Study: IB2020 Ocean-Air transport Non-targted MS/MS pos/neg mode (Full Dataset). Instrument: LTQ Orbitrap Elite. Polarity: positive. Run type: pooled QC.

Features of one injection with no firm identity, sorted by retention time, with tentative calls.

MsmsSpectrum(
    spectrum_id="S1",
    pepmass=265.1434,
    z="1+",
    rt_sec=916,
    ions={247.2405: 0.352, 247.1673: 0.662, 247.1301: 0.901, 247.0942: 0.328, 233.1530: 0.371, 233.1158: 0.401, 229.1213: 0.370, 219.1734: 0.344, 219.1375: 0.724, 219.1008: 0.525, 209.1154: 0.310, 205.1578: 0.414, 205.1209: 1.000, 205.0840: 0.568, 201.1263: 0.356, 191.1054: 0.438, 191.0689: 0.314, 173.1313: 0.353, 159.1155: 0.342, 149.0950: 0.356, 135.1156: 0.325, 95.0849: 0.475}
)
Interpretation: C15H21O4+; most likely C15H20O4 as [M+H]+. No structure assigned. (p = 0.79).
Fragment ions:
  233.1158 C14H17O3+ (loss of CH4O)
  229.1213 C15H17O2+ (loss of 2 H2O)
  219.1375 C14H19O2+ (loss of CH2O2)
  219.1008 C13H15O3+ (loss of C2H6O)
  209.1154 C12H17O3+ (loss of C3H4O)
  205.1209 C13H17O2+ (loss of C2H4O2)
  205.0840 C12H13O3+ (loss of C3H8O)
  201.1263 C14H17O+ (loss of CH2O2 + H2O)
  191.1054 C12H15O2+ (loss of C3H6O2)
  191.0689 C11H11O3+ (loss of C4H10O)
  173.1313 C13H17+ (loss of C2H4O4)
  159.1155 C12H15+
  149.0950 C10H13O+
  135.1156 C10H15+
  95.0849 C7H11+

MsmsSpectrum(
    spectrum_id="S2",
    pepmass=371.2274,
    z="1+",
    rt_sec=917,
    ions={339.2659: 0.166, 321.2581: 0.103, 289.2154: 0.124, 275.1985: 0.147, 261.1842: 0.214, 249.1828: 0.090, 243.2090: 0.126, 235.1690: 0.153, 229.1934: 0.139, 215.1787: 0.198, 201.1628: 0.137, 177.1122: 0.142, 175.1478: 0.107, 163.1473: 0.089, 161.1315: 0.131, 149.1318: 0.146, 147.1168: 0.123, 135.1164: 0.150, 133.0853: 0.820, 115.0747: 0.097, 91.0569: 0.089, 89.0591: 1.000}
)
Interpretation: Tentatively Octaethylene glycol, OCCOCCOCCOCCOCCOCCOCCOCCO (C16H34O9, [M+H]+). (p = 0.61).
Fragment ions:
  201.1628 C15H21+
  175.1478 C13H19+
  163.1473 C12H19+
  161.1315 C12H17+
  149.1318 C11H17+
  147.1168 C11H15+
  135.1164 C10H15+
  133.0853 C6H13O3+
  115.0747 C6H11O2+
  89.0591 C4H9O2+
Ranked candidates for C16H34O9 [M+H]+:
  Octaethylene glycol, OCCOCCOCCOCCOCCOCCOCCOCCO, p=0.61
  other, p=0.39

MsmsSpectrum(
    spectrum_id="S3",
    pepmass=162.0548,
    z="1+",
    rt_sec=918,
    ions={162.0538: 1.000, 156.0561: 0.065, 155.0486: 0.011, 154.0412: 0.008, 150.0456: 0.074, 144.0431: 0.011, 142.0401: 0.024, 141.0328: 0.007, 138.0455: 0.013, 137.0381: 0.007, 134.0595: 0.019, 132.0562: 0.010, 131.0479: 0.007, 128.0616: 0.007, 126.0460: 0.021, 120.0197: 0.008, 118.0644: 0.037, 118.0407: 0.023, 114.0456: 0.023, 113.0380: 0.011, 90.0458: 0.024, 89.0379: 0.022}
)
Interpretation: Composition C9H8NO2+; not identified further.

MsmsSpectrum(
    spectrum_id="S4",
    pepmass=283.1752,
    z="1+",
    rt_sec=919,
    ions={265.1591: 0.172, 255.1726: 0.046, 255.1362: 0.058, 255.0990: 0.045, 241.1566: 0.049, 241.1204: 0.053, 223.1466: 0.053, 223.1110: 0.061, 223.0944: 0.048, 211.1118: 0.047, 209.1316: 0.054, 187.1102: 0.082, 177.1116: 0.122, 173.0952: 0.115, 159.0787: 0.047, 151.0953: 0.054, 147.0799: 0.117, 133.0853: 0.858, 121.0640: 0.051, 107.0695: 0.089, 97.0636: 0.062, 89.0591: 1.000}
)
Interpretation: Ranked ion formulas (unconfirmed): C12H27O7+ (score 0.79, explains 50%). Top candidate: [M+H]+ of C12H26O7. If C12H27O7+: main product ions: 177.1116 C8H17O4+, 151.0953 C6H15O4+, 147.0799 C10H11O+, 133.0853 C6H13O3+, 121.0640 C8H9O+, 107.0695 C4H11O3+, 97.0636 C6H9O+, 89.0591 C4H9O2+. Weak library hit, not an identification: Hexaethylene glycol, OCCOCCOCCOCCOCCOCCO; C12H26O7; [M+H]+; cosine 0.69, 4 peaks.

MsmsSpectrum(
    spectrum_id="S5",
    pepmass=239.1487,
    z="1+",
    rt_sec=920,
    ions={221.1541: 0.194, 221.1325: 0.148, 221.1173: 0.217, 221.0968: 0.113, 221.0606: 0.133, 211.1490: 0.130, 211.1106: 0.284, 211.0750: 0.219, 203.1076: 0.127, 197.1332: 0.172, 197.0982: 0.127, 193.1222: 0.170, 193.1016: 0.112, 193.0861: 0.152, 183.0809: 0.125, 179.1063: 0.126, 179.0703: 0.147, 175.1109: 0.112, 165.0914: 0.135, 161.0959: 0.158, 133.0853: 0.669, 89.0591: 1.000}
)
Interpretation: Fragments with one fitting formula: 133.0853 C6H13O3+, 89.0591 C4H9O2+. Formula: undetermined. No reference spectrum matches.

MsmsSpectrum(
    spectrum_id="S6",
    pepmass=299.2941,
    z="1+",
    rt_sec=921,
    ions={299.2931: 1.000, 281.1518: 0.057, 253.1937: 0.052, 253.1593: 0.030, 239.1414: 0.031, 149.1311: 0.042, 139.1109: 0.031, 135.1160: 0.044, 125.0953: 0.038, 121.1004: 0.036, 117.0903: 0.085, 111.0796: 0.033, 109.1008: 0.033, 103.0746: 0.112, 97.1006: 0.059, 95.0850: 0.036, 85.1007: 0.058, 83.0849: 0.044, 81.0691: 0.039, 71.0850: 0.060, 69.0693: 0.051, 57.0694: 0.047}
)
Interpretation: Tentatively Methyl stearate, CCCCCCCCCCCCCCCCCC(=O)OC or a related isomer (C19H38O2, [M+H]+). (p = 0.57).
Fragment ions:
  299.2931 C19H39O2+ (precursor)
  149.1311 C11H17+
  139.1109 C9H15O+
  135.1160 C10H15+
  125.0953 C8H13O+
  121.1004 C9H13+
  117.0903 C6H13O2+
  111.0796 C7H11O+
  109.1008 C8H13+
  103.0746 C5H11O2+
  97.1006 C7H13+
  95.0850 C7H11+
  85.1007 C6H13+
  83.0849 C6H11+
  81.0691 C6H9+
  71.0850 C5H11+
  69.0693 C5H9+
  57.0694 C4H9+
Ranked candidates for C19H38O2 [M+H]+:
  Methyl stearate, CCCCCCCCCCCCCCCCCC(=O)OC, p=0.57
  other, p=0.43

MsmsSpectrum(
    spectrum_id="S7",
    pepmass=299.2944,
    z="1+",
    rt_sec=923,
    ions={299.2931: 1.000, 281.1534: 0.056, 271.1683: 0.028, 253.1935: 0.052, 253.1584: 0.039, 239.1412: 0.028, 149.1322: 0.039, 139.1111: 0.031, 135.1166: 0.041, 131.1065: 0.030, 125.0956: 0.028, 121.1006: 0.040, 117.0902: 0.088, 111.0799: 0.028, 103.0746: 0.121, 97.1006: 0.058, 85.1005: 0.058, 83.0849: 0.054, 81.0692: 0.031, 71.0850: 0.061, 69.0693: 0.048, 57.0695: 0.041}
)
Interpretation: Tentatively Methyl stearate, CCCCCCCCCCCCCCCCCC(=O)OC or a related isomer (C19H38O2, [M+H]+). Likely class: Fatty Acyls. (p = 0.51).
Fragment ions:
  299.2931 C19H39O2+ (precursor)
  149.1322 C11H17+
  139.1111 C9H15O+
  135.1166 C10H15+
  131.1065 C7H15O2+
  125.0956 C8H13O+
  121.1006 C9H13+
  117.0902 C6H13O2+
  111.0799 C7H11O+
  103.0746 C5H11O2+
  97.1006 C7H13+
  85.1005 C6H13+
  83.0849 C6H11+
  81.0692 C6H9+
  71.0850 C5H11+
  69.0693 C5H9+
  57.0695 C4H9+
Ranked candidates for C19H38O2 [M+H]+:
  Methyl stearate, CCCCCCCCCCCCCCCCCC(=O)OC, p=0.38
  other, p=0.62

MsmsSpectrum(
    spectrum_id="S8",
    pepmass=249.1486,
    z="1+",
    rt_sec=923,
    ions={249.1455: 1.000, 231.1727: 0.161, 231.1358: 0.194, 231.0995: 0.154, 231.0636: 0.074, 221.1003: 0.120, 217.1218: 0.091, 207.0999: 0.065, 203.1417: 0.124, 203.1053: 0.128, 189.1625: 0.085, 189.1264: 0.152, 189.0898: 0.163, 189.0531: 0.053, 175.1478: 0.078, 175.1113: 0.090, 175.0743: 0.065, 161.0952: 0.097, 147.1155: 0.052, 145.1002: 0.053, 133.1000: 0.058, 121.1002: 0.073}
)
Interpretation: Precursor loses H2O to 231.1358, CH2O2 to 203.1417, C2H6O to 203.1053, C2H4O2 to 189.1264. Fragments with one fitting formula: 145.1002 C11H13+, 133.1000 C10H13+, 121.1002 C9H13+. Formula: undetermined. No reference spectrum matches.

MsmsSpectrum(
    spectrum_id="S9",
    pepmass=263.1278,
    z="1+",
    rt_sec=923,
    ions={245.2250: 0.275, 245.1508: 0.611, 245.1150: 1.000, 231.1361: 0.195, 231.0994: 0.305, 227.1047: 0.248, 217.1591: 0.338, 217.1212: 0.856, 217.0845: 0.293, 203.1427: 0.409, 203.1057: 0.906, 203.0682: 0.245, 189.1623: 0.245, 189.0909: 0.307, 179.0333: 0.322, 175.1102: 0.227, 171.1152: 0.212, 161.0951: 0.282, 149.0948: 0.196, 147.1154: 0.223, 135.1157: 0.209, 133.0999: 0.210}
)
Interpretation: Precursor loses H2O to 245.1150, CH4O to 231.0994, CH2O2 to 217.1212, C2H4O2 to 203.1057. Ranked ion formulas (unconfirmed): C15H19O4+ (score 0.85, explains 33%). If C15H19O4+: fragment formulas: 245.1150 C15H17O3+, 231.0994 C14H15O3+, 227.1047 C15H15O2+, 217.1212 C14H17O2+, 217.0845 C13H13O3+, 203.1057 C13H15O2+, 203.0682 C12H11O3+, 189.0909 C12H13O2+, 179.0333 C9H7O4+, 175.1102 C12H15O+, 171.1152 C13H15+, 161.0951 C11H13O+, 149.0948 C10H13O+, 147.1154 C11H15+, 135.1157 C10H15+, 133.0999 C10H13+. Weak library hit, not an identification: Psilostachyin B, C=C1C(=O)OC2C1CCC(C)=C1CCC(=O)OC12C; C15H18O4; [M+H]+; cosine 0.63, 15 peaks.

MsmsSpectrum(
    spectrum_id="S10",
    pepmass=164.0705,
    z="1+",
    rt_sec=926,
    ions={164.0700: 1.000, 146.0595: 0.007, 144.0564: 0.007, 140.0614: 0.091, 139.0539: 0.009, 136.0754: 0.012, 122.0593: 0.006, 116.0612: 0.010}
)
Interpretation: Best ion formula, uncertain: C9H10NO2+.

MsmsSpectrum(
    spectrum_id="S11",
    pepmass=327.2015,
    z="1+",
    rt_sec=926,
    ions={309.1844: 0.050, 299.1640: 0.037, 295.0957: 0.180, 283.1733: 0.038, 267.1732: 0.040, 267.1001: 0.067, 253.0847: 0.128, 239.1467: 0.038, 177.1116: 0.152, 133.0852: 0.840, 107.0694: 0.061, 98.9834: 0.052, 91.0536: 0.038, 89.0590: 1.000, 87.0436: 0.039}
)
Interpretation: [M+H]+ of C14H30O8; probably heptaethylene glycol, OCCOCCOCCOCCOCCOCCOCCO or a near isomer. (p = 0.82).
Fragment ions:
  177.1116 C8H17O4+
  133.0852 C6H13O3+
  107.0694 C4H11O3+
  89.0590 C4H9O2+
Ranked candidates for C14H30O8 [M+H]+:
  heptaethylene glycol, OCCOCCOCCOCCOCCOCCOCCO, p=0.45
  other, p=0.55

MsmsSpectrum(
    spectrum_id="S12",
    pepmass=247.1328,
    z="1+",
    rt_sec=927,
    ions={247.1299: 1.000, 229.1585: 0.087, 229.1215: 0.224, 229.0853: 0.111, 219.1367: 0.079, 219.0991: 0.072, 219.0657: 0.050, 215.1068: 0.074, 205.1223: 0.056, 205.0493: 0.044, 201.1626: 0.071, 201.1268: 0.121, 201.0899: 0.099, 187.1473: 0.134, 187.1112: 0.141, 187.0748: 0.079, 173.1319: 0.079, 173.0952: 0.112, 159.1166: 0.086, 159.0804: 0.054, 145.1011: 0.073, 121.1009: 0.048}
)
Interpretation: Precursor loses H2O to 229.1215, CH2O2 to 201.1268, C2H6O to 201.0899, C2H4O2 to 187.1112. Ranked ion formulas (unconfirmed): C15H19O3+ (score 0.92, explains 55%). If C15H19O3+: fragment formulas: 229.1215 C15H17O2+, 219.1367 C14H19O2+, 201.1268 C14H17O+, 201.0899 C13H13O2+, 187.1112 C13H15O+, 187.0748 C12H11O2+, 173.1319 C13H17+, 173.0952 C12H13O+, 159.1166 C12H15+, 159.0804 C11H11O+, 145.1011 C11H13+, 121.1009 C9H13+. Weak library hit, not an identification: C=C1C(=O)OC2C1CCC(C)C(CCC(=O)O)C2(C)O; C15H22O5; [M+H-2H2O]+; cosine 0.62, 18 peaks.

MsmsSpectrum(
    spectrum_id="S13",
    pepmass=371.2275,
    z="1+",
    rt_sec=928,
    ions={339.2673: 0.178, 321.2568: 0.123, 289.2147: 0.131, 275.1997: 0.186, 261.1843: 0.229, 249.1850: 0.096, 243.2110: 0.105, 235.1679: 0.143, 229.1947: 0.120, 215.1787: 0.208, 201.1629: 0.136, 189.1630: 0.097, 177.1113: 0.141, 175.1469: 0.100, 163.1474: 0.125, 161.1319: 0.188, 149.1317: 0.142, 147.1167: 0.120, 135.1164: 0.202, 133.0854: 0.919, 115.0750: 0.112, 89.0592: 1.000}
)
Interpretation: Tentatively Octaethylene glycol, OCCOCCOCCOCCOCCOCCOCCOCCO (C16H34O9, [M+H]+). (p = 0.53).
Fragment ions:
  235.1679 C15H23O2+
  201.1629 C15H21+
  189.1630 C14H21+
  177.1113 C8H17O4+
  175.1469 C13H19+
  163.1474 C12H19+
  161.1319 C12H17+
  149.1317 C11H17+
  147.1167 C11H15+
  135.1164 C10H15+
  133.0854 C6H13O3+
  115.0750 C6H11O2+
  89.0592 C4H9O2+
Ranked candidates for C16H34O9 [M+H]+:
  Octaethylene glycol, OCCOCCOCCOCCOCCOCCOCCOCCO, p=0.53
  other, p=0.47

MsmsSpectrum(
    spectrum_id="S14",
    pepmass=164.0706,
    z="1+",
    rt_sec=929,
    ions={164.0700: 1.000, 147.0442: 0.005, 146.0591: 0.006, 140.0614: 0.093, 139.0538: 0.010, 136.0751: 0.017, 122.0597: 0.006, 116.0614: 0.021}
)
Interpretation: Best ion formula, uncertain: C9H10NO2+.

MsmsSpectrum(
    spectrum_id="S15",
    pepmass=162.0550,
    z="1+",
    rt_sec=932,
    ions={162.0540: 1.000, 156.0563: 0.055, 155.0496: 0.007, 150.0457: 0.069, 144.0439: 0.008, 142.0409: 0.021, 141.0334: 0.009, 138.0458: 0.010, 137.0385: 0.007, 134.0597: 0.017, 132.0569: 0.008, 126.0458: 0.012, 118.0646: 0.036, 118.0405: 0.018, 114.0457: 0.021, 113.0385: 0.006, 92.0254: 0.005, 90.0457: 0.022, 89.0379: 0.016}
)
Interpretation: Composition C9H8NO2+; not identified further.
